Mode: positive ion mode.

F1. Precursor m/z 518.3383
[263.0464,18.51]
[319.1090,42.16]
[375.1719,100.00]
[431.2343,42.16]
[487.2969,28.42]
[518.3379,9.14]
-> Mass differences fit CH5N to 487.2969. Candidate ion formulas, none certain: C30H49NO4P+ (score 0.38, explains 100%). tR 363 s.

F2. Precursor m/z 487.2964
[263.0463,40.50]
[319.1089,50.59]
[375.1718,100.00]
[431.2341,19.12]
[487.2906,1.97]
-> [M+H]+ of C29H43O4P; best candidate, uncertain: CC(C)(C)c1cc2c(c(C(C)(C)C)c1)OP(=O)(O)Oc1c(cc(C(C)(C)C)cc1C(C)(C)C)C2. Likely class: Organic phosphoric acids and derivatives. tR 363 s.
Annotated peaks: 431.2341 = C25H36O4P+ (C4H8 lost) | 375.1718 = C21H28O4P+ | 319.1089 = C17H20O4P+ | 263.0463 = C13H12O4P+
Possible structures for C29H43O4P [M+H]+ (probability): 0.54 CC(C)(C)c1cc2c(c(C(C)(C)C)c1)OP(=O)(O)Oc1c(cc(C(C)(C)C)cc1C(C)(C)C)C2 | 0.04 CC(C)(C)c1ccc2c(C(C)(C)C)c1Cc1c(C(C)(C)C)ccc(c1C(C)(C)C)OP(=O)(O)O2 | 0.04 COP1(=O)Oc2c(cc(C(C)(C)C)cc2C(C)(C)C)-c2cc(C(C)(C)C)cc(C(C)(C)C)c2O1 | 0.04 CC(C)(C)c1cc2c(c(C(C)(C)C)c1)Cc1c(cc(C(C)(C)C)cc1C(C)(C)C)OP(=O)(O)O2 | 0.34 something else

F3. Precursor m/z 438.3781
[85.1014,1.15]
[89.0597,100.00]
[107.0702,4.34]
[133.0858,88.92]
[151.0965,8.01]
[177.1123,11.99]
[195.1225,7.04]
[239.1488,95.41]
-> Ion C23H52NO6+, likely [M+NH4]+ of C23H48O6; structure open. Likely class: Organooxygen compounds. tR 363 s.
Annotated peaks: 239.1488 = C10H23O6+ | 195.1225 = C8H19O5+ | 151.0965 = C6H15O4+ | 107.0702 = C4H11O3+
Possible structures for C23H48O6 [M+NH4]+ (probability): 0.20 2-[2-[2-[2-(2-tridecoxyethoxy)ethoxy]ethoxy]ethoxy]ethanol, CCCCCCCCCCCCCOCCOCCOCCOCCOCCO | 0.11 CCCCCCCCCCCC(C)OCCOCCOCCOCCOCCO (in silico) | 0.69 something else

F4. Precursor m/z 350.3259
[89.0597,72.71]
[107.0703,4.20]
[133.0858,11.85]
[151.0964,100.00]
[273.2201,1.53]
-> [M+NH4]+ of C19H40O4; probably 2-[2-(2-tridecoxyethoxy)ethoxy]ethanol, CCCCCCCCCCCCCOCCOCCOCCO or a near isomer. Likely class: Organooxygen compounds. tR 364 s.
Annotated peaks: 151.0964 = C6H15O4+ | 107.0703 = C4H11O3+
Possible structures for C19H40O4 [M+NH4]+ (probability): 0.73 2-[2-(2-tridecoxyethoxy)ethoxy]ethanol, CCCCCCCCCCCCCOCCOCCOCCO | 0.27 something else

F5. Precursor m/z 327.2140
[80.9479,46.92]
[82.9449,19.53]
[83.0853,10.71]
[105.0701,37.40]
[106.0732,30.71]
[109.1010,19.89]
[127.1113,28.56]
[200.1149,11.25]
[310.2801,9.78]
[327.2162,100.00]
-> Tentative composition C21H28NO2+. The selected precursor is its M+1 isotope peak. tR 365 s.

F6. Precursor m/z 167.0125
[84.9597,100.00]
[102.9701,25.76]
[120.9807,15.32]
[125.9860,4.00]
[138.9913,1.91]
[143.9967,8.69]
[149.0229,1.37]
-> Likely inorganic or metal-containing ion. tR 367 s.

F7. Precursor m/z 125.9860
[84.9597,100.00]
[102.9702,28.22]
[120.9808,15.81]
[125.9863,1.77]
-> Reads as calcium adduct ion (CaC3H4NO2+). tR 367 s.

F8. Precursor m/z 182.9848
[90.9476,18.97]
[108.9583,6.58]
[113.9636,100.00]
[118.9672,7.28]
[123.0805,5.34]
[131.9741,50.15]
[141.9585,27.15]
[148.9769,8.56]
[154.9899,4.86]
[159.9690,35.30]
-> Likely inorganic or metal-containing ion. tR 370 s.

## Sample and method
Sample origin: Homo sapiens
Instrument: Q Exactive
Sample: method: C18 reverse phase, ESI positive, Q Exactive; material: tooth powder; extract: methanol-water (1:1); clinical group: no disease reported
Title: phase2 1000 teeth
Accession: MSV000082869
